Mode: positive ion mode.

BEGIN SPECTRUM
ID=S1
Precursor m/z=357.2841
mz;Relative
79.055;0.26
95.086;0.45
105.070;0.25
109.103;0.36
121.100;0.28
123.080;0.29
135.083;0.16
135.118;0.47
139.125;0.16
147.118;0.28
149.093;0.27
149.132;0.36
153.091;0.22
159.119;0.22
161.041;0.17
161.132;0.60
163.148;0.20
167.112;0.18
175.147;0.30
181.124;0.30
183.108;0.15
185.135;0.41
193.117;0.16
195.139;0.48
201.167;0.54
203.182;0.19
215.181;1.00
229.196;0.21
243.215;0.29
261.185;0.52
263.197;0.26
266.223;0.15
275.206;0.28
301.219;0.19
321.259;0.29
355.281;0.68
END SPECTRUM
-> By mass alone: 105.070 C8H9+, 95.086 C7H11+, 79.055 C6H7+. RT = 6.7 min

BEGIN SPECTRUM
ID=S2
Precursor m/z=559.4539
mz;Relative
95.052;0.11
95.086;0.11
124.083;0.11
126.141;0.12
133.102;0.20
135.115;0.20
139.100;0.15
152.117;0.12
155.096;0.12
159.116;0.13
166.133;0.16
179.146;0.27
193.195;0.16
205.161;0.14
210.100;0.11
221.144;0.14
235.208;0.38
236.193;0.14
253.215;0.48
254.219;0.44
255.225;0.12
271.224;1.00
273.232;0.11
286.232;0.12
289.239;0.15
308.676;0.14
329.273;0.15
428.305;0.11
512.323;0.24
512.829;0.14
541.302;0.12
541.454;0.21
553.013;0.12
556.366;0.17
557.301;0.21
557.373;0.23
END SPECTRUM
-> By mass alone: 133.102 C10H13+, 95.086 C7H11+. RT = 6.1 min

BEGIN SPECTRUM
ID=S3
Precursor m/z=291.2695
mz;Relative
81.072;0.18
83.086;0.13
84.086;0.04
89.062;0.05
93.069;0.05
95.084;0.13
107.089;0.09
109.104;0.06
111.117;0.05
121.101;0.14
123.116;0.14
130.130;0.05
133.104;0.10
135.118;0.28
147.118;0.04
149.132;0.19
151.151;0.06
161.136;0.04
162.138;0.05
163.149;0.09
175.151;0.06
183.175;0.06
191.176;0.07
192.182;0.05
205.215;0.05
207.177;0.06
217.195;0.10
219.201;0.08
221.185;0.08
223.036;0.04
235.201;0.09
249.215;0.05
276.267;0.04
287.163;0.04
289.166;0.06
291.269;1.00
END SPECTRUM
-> The ion is C20H35O+. RT = 6.1 min

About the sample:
Sample origin: Homo sapiens
Mass spectrometer: maXis
Study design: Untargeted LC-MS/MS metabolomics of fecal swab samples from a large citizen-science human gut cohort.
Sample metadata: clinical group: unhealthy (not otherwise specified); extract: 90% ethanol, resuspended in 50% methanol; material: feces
Title: AmericanGut3K dataset
